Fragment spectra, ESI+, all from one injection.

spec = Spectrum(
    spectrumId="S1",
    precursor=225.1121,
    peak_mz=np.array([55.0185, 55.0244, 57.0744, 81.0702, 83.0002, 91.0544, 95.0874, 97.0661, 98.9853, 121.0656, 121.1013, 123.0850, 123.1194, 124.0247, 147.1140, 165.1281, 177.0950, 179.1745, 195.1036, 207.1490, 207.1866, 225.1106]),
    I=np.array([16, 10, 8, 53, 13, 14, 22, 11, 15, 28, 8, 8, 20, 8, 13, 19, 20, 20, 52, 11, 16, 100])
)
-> Ion formula C12H17O4+; adduct and structure open. Retention time: 0.6 min.

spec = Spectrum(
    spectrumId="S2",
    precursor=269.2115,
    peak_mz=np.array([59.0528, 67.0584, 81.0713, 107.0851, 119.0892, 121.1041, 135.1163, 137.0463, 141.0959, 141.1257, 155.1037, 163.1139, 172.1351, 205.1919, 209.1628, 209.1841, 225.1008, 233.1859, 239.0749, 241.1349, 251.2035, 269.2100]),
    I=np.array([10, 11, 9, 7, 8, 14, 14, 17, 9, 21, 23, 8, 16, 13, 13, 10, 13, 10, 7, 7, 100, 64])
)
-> Ion formula C16H29O3+; adduct and structure open. Retention time: 0.6 min.

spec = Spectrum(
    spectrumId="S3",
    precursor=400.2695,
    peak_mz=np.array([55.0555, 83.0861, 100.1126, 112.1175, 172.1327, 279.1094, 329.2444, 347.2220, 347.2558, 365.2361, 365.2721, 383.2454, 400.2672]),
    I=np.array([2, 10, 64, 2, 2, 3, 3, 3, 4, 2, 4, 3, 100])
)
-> Formula candidates: C21H38NO6+ 0.79. Under C21H38NO6+: fragment formulas: 383.2454 C21H35O6+, 347.2220 C21H31O4+, 83.0861 C6H11+. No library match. Retention time: 0.6 min.

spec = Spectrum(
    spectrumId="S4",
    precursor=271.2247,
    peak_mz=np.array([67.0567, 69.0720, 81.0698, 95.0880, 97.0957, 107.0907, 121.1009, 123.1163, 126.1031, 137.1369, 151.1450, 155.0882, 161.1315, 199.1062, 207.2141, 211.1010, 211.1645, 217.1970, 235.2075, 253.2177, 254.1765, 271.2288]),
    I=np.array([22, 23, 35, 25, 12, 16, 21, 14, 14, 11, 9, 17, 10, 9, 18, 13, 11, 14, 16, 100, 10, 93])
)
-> Low-mass fragments fit 81.0698 C6H9+. No formula scored well. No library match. Retention time: 0.6 min.

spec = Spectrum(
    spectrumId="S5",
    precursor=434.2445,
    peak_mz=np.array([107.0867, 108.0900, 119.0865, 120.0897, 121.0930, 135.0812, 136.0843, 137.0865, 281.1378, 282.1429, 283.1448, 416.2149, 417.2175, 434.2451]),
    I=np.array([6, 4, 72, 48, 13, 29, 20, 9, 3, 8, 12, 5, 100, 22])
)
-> Mass differences fit NH3 to 417.2175. Low-mass fragments fit 135.0812 C9H11O+, 119.0865 C9H11+, 107.0867 C8H11+. Formula candidates: C19H37N3O6P+ 0.11. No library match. Retention time: 0.6 min.

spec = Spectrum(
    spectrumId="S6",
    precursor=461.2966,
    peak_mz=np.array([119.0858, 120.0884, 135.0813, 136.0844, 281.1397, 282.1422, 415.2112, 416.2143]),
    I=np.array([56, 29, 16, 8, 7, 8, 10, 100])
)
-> Low-mass fragments fit 135.0813 C9H11O+, 119.0858 C9H11+. No formula scored well. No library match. Retention time: 0.8 min.

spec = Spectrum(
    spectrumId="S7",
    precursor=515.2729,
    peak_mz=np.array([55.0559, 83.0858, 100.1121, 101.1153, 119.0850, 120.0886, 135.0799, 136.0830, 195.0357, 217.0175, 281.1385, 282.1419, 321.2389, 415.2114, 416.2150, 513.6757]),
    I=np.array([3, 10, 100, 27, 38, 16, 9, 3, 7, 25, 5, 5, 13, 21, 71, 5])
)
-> Low-mass fragments fit 119.0850 C9H11+, 100.1121 C6H14N+, 83.0858 C6H11+. No formula scored well. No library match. Retention time: 0.9 min.

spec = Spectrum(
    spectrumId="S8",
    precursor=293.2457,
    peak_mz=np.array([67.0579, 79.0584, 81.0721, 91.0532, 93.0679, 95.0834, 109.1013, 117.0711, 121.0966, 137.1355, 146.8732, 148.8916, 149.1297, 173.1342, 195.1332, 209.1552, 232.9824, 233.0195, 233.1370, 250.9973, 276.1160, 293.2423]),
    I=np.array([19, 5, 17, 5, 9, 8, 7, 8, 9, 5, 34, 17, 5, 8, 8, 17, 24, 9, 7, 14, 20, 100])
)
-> Low-mass fragments fit 109.1013 C8H13+. No formula scored well. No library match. Retention time: 0.9 min.

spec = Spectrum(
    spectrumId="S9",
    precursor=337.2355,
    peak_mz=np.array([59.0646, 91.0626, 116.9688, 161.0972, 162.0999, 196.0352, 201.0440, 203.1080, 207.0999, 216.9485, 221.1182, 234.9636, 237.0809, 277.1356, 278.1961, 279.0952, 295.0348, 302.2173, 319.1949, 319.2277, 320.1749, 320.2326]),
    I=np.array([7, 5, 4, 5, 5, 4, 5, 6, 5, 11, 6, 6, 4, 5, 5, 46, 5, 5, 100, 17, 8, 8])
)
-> Best ion formula, uncertain: C20H33O4+. The call may need more than this one scan. Retention time: 0.9 min.

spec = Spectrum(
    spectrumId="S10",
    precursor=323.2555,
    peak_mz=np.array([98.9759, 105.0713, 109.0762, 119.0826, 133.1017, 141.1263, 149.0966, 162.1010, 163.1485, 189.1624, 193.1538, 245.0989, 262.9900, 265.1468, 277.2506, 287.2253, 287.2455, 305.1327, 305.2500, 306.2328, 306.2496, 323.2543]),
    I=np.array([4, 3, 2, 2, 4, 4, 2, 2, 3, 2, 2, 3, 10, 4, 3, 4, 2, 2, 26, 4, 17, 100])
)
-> Mass differences fit CH2O2 to 277.2506. Low-mass fragments fit 109.0762 C6H9N2+. No formula scored well. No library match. Retention time: 1.0 min.

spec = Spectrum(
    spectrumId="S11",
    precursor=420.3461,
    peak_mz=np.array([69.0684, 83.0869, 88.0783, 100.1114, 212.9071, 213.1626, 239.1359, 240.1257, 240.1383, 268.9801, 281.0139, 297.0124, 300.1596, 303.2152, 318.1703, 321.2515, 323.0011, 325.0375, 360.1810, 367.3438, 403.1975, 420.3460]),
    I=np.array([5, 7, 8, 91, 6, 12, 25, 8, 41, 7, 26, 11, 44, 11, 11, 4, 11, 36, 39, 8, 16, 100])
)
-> Best ion formula, uncertain: C24H47NNaO3+. This ion alone may not settle the call. Retention time: 1.0 min.

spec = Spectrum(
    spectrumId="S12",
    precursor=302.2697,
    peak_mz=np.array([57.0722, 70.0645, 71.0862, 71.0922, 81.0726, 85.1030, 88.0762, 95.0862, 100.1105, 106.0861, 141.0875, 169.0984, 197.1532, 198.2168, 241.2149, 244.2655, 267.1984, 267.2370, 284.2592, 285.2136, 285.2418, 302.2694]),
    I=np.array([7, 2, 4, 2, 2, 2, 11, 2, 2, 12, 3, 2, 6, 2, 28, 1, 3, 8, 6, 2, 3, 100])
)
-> C17H36NO3+; most likely C17H35NO3 as [M+H]+. No structure assigned. Retention time: 1.1 min.

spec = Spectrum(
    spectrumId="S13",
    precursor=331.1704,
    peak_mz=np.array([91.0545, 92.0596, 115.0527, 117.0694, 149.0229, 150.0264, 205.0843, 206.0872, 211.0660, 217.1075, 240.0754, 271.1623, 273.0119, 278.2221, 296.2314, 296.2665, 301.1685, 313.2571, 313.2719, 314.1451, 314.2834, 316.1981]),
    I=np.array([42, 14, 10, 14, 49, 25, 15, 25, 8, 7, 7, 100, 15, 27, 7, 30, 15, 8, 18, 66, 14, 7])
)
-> Mass differences fit NH3 to 314.1451. Low-mass fragments fit 117.0694 C9H9+, 91.0545 C7H7+. No formula scored well. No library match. Retention time: 1.1 min.

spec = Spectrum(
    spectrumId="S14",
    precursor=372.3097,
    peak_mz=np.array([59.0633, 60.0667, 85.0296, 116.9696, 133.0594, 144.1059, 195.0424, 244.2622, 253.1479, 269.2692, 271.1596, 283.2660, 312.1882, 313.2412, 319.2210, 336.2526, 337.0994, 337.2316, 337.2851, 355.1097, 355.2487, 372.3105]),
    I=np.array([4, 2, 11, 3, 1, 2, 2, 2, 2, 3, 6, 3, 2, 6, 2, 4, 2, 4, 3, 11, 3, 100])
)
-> Low-mass fragments fit 85.0296 C4H5O2+. No formula scored well. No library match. Retention time: 1.1 min.

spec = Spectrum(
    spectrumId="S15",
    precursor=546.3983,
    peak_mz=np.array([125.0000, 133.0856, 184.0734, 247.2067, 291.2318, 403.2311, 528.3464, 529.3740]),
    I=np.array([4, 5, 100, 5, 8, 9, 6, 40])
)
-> Mass differences fit NH3 to 529.3740. Formula candidates: C27H57NNaO8+ 0.38. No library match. Retention time: 1.5 min.

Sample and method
Organism or sample type: Homo sapiens
Sample: method: positive mode QTOF; material: cultured liver cells; strain: Huh-7
Project: Metabolomics Workbench ST000665 - GNPS - Nonalcoholic fatty liver disease (NAFLD) Studies
Repository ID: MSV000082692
